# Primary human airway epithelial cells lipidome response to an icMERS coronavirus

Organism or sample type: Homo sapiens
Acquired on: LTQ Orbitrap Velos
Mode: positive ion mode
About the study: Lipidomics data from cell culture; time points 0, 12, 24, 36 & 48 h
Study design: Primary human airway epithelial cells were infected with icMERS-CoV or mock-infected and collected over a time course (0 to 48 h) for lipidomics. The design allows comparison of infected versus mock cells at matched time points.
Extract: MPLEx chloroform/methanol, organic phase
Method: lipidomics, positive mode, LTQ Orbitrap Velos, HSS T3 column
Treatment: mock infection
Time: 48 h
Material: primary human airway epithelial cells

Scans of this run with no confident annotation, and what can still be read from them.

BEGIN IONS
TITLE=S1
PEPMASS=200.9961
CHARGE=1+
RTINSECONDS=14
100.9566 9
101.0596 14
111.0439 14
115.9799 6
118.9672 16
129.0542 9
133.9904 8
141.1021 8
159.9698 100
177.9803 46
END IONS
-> Reads as inorganic or metal-containing ion.

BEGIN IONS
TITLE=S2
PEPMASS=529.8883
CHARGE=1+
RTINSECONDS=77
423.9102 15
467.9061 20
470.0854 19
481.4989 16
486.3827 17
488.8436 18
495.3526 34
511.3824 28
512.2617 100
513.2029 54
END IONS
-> Reads as inorganic or metal-containing ion. This scan alone may not settle the call.

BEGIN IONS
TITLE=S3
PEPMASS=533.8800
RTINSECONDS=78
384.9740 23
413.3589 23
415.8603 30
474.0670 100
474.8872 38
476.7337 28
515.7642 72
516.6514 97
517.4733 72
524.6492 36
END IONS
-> Reads as inorganic or metal-containing ion. This scan alone may not settle the call.

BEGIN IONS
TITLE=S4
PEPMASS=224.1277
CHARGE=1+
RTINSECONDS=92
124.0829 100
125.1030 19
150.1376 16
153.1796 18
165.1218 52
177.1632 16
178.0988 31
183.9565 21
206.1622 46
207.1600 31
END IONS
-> Composition C12H18NO3+; not identified further. This scan alone may not settle the call. Much of the strong signal is not assigned to this ion.

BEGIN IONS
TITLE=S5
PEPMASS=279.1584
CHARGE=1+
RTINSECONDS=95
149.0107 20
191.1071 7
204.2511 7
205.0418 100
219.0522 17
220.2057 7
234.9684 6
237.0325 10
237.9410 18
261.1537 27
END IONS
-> Composition C16H23O4+; not identified further. This scan alone may not settle the call. Much of the strong signal is not assigned to this ion.

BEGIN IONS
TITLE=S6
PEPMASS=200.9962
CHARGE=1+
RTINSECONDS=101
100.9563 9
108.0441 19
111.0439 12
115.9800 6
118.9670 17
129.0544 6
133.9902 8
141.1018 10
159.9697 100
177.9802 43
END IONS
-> Reads as inorganic or metal-containing ion.

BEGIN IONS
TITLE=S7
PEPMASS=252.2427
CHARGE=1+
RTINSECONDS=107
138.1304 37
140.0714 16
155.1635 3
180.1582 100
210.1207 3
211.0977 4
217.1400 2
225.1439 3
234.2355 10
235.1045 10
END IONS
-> Best ion formula, uncertain: C15H30N3+. This scan alone may not settle the call. Much of the strong signal is not assigned to this ion.

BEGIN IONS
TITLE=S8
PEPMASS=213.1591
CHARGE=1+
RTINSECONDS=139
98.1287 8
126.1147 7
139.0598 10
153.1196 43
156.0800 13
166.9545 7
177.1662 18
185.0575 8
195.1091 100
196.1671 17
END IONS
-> Composition C11H21N2O2+; not identified further. This scan alone may not settle the call. Much of the strong signal is not assigned to this ion.
